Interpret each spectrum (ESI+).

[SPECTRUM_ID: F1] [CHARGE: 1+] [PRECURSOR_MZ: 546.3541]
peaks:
104.107(38) C5H14NO+
146.982(7)
184.073(100) C5H15NO4P+
487.270(3)
528.345(8) C28H51NO6P+ (H2O lost)
546.355(14) precursor
Probably LPC 20:3, C28H52NO7P, as [M+H]+. RT = 449 s

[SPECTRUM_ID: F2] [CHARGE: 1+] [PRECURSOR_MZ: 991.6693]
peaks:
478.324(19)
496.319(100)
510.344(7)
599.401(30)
The ion is C48H101N2O14P2+. This scan alone may not settle the call. RT = 451 s

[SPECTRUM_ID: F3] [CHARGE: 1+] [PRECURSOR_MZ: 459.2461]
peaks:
146.982(23) C2H5NaO4P+
313.273(19) C19H37O3+
415.222(3) C19H37NaO6P+ (C2H4O lost)
459.247(100) precursor
[M+Na]+ of C21H41O7P; a weak lead is C=COP(=O)(O)OCC(O)COC(=O)CCCCCCCCCCCCCCC or something close to it. Class: Glycerophospholipids. RT = 455 s.
Possible structures for C21H41O7P [M+Na]+ (probability): 0.25 C=COP(=O)(O)OCC(O)COC(=O)CCCCCCCCCCCCCCC; 0.10 CCCCCCCCCCCCCCCC(=O)OCC(O)COP1(=O)OCCO1 (in silico); 0.65 none of these

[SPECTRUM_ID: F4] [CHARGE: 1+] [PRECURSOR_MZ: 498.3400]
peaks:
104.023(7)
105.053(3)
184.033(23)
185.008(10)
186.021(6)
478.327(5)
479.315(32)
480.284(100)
Best ion formula, uncertain: C27H48NO7+. This scan alone may not settle the call. Some main peaks are unassigned, so the spectrum may be mixed. RT = 457 s

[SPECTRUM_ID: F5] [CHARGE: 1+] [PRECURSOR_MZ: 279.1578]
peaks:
95.085(3)
149.023(100) C8H5O3+
[M+H]+ of C16H22O4; a weak lead is Dibutyl phthalate, CCCCOC(=O)c1ccccc1C(=O)OCCCC or something close to it. Class: Benzene and substituted derivatives. RT = 457 s.
Possible structures for C16H22O4 [M+H]+ (probability): 0.52 Dibutyl phthalate, CCCCOC(=O)c1ccccc1C(=O)OCCCC; 0.07 Diisobutyl phthalate, CC(C)COC(=O)c1ccccc1C(=O)OCC(C)C; 0.05 MEHP, CCCCC(CC)COC(=O)c1ccccc1C(=O)O; 0.36 none of these

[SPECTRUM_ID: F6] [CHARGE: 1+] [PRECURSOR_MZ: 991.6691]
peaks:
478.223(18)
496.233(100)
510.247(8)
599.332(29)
The ion is C48H101N2O14P2+. This scan alone may not settle the call. RT = 460 s

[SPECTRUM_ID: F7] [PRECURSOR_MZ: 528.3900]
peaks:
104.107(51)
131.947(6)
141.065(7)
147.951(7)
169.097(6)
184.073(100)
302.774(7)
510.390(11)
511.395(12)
Small ions: 169.097 C8H13N2O2+, 104.107 C5H14NO+. Possible markers: 104.107 (choline). RT = 463 s

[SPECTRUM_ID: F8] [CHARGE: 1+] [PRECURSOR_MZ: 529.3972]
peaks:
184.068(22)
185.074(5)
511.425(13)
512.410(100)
Best ion formula, uncertain: C32H53N2O4+. This scan alone may not settle the call. Some main peaks are unassigned, so the spectrum may be mixed. RT = 464 s

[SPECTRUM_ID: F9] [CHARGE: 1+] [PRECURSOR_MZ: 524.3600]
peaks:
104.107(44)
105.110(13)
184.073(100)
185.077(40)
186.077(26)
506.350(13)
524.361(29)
The ion is C26H53NO7P+. Class: Glycerophospholipids. The selected precursor is its M+2 isotope peak. RT = 464 s

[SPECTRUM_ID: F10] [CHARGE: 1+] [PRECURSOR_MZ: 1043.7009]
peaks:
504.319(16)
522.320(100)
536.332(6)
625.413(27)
Best ion formula, uncertain: C52H105N2O14P2+. This scan alone may not settle the call. Some main peaks are unassigned, so the spectrum may be mixed. RT = 467 s

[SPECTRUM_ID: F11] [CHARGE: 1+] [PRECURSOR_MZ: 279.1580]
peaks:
95.086(4)
149.023(100) C8H5O3+
[M+H]+ of C16H22O4; a weak lead is Dibutyl phthalate, CCCCOC(=O)c1ccccc1C(=O)OCCCC or something close to it. Class: Benzene and substituted derivatives. RT = 467 s.
Possible structures for C16H22O4 [M+H]+ (probability): 0.52 Dibutyl phthalate, CCCCOC(=O)c1ccccc1C(=O)OCCCC; 0.07 Diisobutyl phthalate, CC(C)COC(=O)c1ccccc1C(=O)OCC(C)C; 0.05 MEHP, CCCCC(CC)COC(=O)c1ccccc1C(=O)O; 0.36 none of these

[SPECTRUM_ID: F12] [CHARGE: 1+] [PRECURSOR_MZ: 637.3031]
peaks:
337.024(6) C11H15O8P2+
393.086(15) C15H23O8P2+
469.118(4)
525.180(35) C25H35O8P2+
581.243(100) C29H43O8P2+ (C4H8 lost)
637.306(14) precursor
Best ion formula, uncertain: C33H51O8P2+. Another ion of the same compound would help confirm this. RT = 479 s

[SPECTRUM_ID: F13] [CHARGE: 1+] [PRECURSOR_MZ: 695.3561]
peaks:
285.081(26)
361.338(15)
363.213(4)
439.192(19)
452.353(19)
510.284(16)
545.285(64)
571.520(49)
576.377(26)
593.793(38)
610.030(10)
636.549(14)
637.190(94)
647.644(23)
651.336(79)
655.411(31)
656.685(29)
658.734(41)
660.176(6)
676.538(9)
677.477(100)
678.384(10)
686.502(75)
Best ion formula, uncertain: C35H57N2O8P2+. Another ion of the same compound would help confirm this. Some main peaks are unassigned, so the spectrum may be mixed. RT = 480 s

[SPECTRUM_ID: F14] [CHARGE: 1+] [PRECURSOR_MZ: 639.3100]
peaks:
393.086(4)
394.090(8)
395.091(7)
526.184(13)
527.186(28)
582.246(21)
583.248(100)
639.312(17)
Candidate ion formulas, none certain: C31H47N2O12+ (68% of fragment height). Precursor loses C4H8 to 583.248. RT = 481 s

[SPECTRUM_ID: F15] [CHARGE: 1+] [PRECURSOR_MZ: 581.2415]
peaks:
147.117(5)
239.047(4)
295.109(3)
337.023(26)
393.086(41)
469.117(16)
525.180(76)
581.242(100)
Candidate ion formulas, none certain: C30H37N4O6S+ (100% of fragment height). Precursor loses C4H8 to 525.180. Small ions: 147.117 C11H15+. RT = 484 s

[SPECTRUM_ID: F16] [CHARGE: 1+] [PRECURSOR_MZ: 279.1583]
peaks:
95.085(4) C7H11+
109.101(5) C8H13+
123.116(4)
137.132(4) C10H17+
149.023(100) C8H5O3+
261.222(4)
[M+H]+ of C16H22O4; a weak lead is Dibutyl phthalate, CCCCOC(=O)c1ccccc1C(=O)OCCCC or something close to it. Class: Benzene and substituted derivatives. RT = 485 s.
Possible structures for C16H22O4 [M+H]+ (probability): 0.51 Dibutyl phthalate, CCCCOC(=O)c1ccccc1C(=O)OCCCC; 0.07 Diisobutyl phthalate, CC(C)COC(=O)c1ccccc1C(=O)OCC(C)C; 0.05 MEHP, CCCCC(CC)COC(=O)c1ccccc1C(=O)O; 0.37 none of these

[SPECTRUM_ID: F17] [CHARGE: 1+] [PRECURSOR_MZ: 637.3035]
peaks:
337.023(6) C11H15O8P2+
393.086(16) C15H23O8P2+
469.118(4)
525.180(35) C25H35O8P2+
581.242(100) C29H43O8P2+ (C4H8 lost)
637.305(15) precursor
Best ion formula, uncertain: C33H51O8P2+. Another ion of the same compound would help confirm this. RT = 490 s

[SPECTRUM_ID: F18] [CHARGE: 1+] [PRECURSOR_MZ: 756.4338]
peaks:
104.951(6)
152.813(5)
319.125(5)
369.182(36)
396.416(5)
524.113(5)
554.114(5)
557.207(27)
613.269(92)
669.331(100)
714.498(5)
Candidate ion formulas, none certain: C33H67NNaO16+ (71% of fragment height). RT = 490 s

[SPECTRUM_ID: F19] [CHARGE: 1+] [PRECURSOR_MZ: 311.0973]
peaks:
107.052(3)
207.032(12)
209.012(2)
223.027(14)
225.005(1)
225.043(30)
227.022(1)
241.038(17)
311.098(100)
Reads as siloxane background ion. RT = 491 s

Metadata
Instrument: LTQ Velos ETD
Run type: pooled QC
Method: LC-MS/MS lipidomics positive mode
Study: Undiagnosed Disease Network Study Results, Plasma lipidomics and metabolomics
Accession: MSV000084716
